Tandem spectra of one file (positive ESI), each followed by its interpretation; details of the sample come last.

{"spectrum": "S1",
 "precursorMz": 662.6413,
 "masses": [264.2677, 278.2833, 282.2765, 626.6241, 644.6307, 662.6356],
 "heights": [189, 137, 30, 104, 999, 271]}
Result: A weak lead: Cer 43:2;O2, C43H83NO3, [M+H]+. Retention time: 8.6 min.
Fragment ions: 264.2677 C18H34N+ | 278.2833 C19H36N+ | 626.6241 C43H80NO+ (2 H2O lost) | 644.6307 C43H82NO2+ (H2O lost)

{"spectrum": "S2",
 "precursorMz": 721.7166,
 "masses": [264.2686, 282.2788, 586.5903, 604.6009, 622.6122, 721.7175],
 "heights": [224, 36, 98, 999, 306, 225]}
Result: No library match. Formula candidates: C46H93N2O3+, score 0.36. Retention time: 8.4 min.

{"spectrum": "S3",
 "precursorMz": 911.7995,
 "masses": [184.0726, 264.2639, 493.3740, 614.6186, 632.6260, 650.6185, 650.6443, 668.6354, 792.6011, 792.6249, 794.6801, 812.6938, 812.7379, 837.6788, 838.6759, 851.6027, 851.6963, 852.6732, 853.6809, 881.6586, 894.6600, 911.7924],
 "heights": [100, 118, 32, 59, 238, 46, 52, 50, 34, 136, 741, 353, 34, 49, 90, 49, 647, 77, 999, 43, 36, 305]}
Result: Ion formula probably C54H107N2O8+. This scan alone may not settle the call. Retention time: 8.4 min.

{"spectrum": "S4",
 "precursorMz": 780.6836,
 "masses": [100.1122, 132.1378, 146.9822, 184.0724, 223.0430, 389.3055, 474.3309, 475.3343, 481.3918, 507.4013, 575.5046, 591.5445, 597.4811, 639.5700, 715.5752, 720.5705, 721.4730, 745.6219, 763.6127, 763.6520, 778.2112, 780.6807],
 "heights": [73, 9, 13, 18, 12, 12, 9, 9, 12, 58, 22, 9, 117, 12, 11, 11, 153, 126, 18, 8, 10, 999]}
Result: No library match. No confident formula. Small ions: 132.1378 C7H18NO+, 100.1122 C6H14N+. Retention time: 8.5 min.

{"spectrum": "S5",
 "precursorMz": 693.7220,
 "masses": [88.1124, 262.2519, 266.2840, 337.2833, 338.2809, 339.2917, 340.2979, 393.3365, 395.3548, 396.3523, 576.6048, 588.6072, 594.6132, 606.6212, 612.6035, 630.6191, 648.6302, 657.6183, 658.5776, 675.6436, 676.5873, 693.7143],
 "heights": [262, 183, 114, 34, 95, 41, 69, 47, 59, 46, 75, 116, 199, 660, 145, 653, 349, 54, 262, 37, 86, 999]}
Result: Likely inorganic or metal-containing ion. This scan alone may not settle the call. Retention time: 8.6 min.

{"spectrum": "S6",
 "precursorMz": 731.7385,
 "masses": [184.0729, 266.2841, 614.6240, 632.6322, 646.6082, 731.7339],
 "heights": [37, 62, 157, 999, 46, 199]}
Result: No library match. Formula candidates: C48H95N2O2+, score 0.41. Retention time: 8.6 min.

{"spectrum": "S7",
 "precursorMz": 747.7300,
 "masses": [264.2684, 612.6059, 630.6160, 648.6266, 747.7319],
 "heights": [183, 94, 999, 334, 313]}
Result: A weak lead: Cer 48:3;O2, C48H91NO3, [M+NH4]+. Retention time: 8.4 min.
Fragment ions: 264.2684 C18H34N+ | 630.6160 C42H80NO2+ | 648.6266 C42H82NO3+ (C6H13N lost) | 747.7319 C48H95N2O3+ (precursor)

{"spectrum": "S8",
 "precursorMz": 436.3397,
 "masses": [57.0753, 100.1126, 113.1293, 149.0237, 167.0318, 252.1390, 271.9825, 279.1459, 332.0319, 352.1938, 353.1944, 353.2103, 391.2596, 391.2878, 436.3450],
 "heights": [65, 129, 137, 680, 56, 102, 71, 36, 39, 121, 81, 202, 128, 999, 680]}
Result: The ion is C26H46NO4+. This scan alone may not settle the call. Retention time: 8.4 min.

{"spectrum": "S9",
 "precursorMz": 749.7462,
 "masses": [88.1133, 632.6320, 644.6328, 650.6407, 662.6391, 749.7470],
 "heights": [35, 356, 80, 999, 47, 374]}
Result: Ion formula probably C48H97N2O3+. This scan alone may not settle the call. Retention time: 8.6 min.

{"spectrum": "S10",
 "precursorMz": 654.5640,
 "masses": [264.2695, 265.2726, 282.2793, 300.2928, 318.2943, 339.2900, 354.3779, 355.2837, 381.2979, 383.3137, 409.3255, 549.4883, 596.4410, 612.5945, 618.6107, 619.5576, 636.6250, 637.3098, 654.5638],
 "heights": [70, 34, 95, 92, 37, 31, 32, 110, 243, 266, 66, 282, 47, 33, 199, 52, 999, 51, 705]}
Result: Ion formula probably C39H76NO6+. Retention time: 8.4 min.

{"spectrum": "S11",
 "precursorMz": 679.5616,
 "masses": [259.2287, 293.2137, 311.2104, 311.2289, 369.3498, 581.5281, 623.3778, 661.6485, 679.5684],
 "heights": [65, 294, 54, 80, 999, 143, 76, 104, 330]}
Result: Ion formula probably C45H75O4+. Likely class: Steroids and steroid derivatives. Retention time: 8.6 min.
Fragment ions: 369.3498 C27H45+ | 581.5281 C40H69O2+ (C5H6O2 lost) | 679.5684 C45H75O4+ (precursor)

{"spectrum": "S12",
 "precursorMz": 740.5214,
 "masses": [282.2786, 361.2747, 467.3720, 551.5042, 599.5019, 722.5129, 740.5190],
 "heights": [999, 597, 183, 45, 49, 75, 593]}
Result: [M+H]+ of C41H74NO8P; a weak lead is CCC=CCC=CCC=CCC=CCCCCCCC(=O)OCC(O)COP(=O)(O)OCCNC(=O)CCCCCCCCCCCCCCC or something close to it. Likely class: Glycerophospholipids. Retention time: 8.3 min.
Chance of each structure for C41H74NO8P [M+H]+: CCC=CCC=CCC=CCC=CCCCCCCC(=O)OCC(O)COP(=O)(O)OCCNC(=O)CCCCCCCCCCCCCCC 0.51 | none of these 0.49
Fragment ions: 282.2786 C18H36NO+ | 361.2747 C23H37O3+ | 467.3720 C28H51O5+ | 551.5042 C35H67O4+ | 599.5019 C39H67O4+ | 722.5129 C41H73NO7P+ (H2O lost) | 740.5190 C41H75NO8P+ (precursor)

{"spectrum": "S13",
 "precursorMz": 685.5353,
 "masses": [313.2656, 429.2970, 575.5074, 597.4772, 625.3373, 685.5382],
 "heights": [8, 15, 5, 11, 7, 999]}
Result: Ion formula probably C41H74NaO6+. This ion alone may not settle the call. Retention time: 8.5 min.

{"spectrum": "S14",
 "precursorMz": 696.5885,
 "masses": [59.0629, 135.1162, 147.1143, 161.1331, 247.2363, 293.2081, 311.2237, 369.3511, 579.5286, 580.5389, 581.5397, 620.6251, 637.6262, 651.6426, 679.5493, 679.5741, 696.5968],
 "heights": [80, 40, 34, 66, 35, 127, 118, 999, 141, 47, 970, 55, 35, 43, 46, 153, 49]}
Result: Ion formula probably C45H78NO4+. Likely class: Steroids and steroid derivatives. This scan alone may not settle the call. Retention time: 8.6 min.
Fragment ions: 135.1162 C10H15+ | 161.1331 C12H17+ | 311.2237 C18H31O4+ | 369.3511 C27H45+ | 696.5968 C45H78NO4+ (precursor)

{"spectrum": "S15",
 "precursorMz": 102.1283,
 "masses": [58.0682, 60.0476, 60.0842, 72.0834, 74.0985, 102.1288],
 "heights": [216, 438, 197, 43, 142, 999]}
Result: Ion formula probably C6H16N+. Retention time: 8.4 min.

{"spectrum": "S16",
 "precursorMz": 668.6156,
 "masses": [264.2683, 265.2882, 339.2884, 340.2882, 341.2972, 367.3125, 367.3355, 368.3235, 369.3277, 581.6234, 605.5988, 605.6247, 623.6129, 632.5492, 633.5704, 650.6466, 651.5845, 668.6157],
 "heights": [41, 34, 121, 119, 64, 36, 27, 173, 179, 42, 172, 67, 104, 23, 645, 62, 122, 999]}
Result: Likely inorganic or metal-containing ion. Retention time: 8.4 min.

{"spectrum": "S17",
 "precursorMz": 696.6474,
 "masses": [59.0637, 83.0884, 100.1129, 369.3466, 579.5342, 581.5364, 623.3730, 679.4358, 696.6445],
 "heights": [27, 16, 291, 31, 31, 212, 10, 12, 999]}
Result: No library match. Formula candidates: C43H86NO5+, score 0.76. Small ions: 100.1129 C6H14N+. Retention time: 8.4 min.

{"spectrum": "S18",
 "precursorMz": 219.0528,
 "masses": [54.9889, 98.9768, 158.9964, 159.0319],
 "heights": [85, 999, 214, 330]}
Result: Likely metal adduct ion. Retention time: 8.4 min.

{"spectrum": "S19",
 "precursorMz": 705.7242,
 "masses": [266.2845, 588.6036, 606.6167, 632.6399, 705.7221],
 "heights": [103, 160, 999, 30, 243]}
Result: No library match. Formula candidates: C46H93N2O2+, score 0.26. Retention time: 8.6 min.

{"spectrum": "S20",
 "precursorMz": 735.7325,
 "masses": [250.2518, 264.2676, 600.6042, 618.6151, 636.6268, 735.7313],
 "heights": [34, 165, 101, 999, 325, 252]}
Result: A weak lead: Cer 47:2;O2, C47H91NO3, [M+NH4]+. Retention time: 8.6 min.
Fragment ions: 264.2676 C18H34N+ | 618.6151 C41H80NO2+ | 636.6268 C41H82NO3+ (C6H13N lost) | 735.7313 C47H95N2O3+ (precursor)

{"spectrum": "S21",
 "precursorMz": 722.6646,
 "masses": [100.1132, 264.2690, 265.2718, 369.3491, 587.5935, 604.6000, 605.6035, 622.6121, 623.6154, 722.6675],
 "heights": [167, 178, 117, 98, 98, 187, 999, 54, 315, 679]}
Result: Ion formula probably C45H88NO5+. Retention time: 8.4 min.
Fragment ions: 100.1132 C6H14N+ | 264.2690 C18H34N+ | 604.6000 C40H78NO2+ | 605.6035 C44H77+ | 622.6121 C40H80NO3+ | 623.6154 C44H79O+ (CH9NO4 lost) | 722.6675 C45H88NO5+ (precursor)

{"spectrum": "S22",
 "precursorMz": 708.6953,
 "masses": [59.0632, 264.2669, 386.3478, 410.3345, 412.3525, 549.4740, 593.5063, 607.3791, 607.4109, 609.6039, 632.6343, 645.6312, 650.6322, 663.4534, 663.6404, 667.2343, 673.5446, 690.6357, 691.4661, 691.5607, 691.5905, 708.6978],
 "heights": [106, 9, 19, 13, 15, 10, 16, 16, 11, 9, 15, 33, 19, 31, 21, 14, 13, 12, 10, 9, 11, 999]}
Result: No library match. No confident formula. Precursor loses C2H7N to 663.6404. Retention time: 8.6 min.

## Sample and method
Organism: Homo sapiens
Run details: method: reversed-phase LC-MS, positive mode, QTOF; treatment: rest; clinical group: healthy control; material: plasma
Dataset: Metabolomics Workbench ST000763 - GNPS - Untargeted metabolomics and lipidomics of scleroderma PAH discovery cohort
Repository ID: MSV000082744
